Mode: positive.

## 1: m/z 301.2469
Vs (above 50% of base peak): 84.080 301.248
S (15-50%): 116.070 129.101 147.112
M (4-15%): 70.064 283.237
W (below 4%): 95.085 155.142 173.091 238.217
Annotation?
[M+H]+ of C16H32N2O3; probably Lys-C10:0, CCCCCCCCCC(=O)NC(CCCCN)C(=O)O or a near isomer. Class: Carboxylic acids and derivatives. (p = 0.70). Observed at 7.1 min.
Assigned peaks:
- 70.064 = C4H8N+
- 84.080 = C5H10N+
- 95.085 = C7H11+
- 116.070 = C5H10NO2+
- 129.101 = C6H13N2O+
- 147.112 = C6H15N2O2+
- 238.217 = C15H28NO+
- 283.237 = C16H31N2O2+
- 301.248 = C16H33N2O3+ (precursor)
Structure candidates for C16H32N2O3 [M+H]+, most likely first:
- Lys-C10:0, CCCCCCCCCC(=O)NC(CCCCN)C(=O)O: 0.48
- something else: 0.52

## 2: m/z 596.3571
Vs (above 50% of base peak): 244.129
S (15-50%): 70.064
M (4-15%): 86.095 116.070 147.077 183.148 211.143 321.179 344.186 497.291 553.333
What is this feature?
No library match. No formula scored well. Low-mass fragments fit 116.070 C5H10NO2+, 86.095 C5H12N+, 70.064 C4H8N+. Commonly read as 70.064 (proline immonium), though other structures fit. Observed at 7.1 min.

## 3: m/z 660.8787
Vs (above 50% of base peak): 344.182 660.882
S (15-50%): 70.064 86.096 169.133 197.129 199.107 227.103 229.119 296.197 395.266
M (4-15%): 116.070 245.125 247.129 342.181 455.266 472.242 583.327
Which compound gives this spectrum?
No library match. No formula scored well. Low-mass fragments fit 116.070 C5H10NO2+, 86.096 C5H12N+, 70.064 C4H8N+. Commonly read as 86.096 (leucine or isoleucine immonium), 70.064 (proline immonium), though other structures fit. Observed at 7.1 min.

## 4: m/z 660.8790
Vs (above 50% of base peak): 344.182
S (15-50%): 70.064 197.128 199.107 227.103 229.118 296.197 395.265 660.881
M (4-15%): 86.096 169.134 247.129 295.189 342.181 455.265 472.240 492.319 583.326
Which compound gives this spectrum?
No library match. No formula scored well. Low-mass fragments fit 86.096 C5H12N+, 70.064 C4H8N+. Commonly read as 70.064 (proline immonium), though other structures fit. Observed at 7.3 min.

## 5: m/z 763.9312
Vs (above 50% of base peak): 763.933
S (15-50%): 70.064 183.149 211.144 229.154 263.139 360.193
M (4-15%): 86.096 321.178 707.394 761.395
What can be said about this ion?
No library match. No formula scored well. Low-mass fragments fit 86.096 C5H12N+, 70.064 C4H8N+. Commonly read as 86.096 (leucine or isoleucine immonium), 70.064 (proline immonium), though other structures fit. Observed at 7.1 min.

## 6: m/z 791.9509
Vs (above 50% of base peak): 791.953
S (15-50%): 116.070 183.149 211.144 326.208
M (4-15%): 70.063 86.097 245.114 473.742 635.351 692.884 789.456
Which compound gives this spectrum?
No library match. No formula scored well. Low-mass fragments fit 116.070 C5H10NO2+, 86.097 C5H12N+, 70.063 C4H8N+. Commonly read as 70.063 (proline immonium), though other structures fit. Observed at 7.1 min.

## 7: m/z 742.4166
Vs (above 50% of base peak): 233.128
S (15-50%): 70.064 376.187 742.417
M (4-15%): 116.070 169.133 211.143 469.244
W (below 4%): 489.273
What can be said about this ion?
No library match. No formula scored well. Low-mass fragments fit 116.070 C5H10NO2+, 70.064 C4H8N+. Commonly read as 70.064 (proline immonium), though other structures fit. Observed at 7.0 min.

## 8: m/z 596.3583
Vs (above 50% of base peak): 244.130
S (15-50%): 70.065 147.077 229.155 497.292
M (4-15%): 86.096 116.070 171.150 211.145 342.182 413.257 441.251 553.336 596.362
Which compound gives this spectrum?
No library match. No formula scored well. Low-mass fragments fit 86.096 C5H12N+, 70.065 C4H8N+. Commonly read as 70.065 (proline immonium), though other structures fit. Observed at 7.0 min.

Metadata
Sample origin: Burkholderia dolosa
Mass spectrometer: impact II
Extract: solid-phase extraction
Medium: LB
Treatment: untreated control
Strain: AU0645
Time: 24 h
Project: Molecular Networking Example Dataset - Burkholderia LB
Tags: Burkholderia, ornibactin
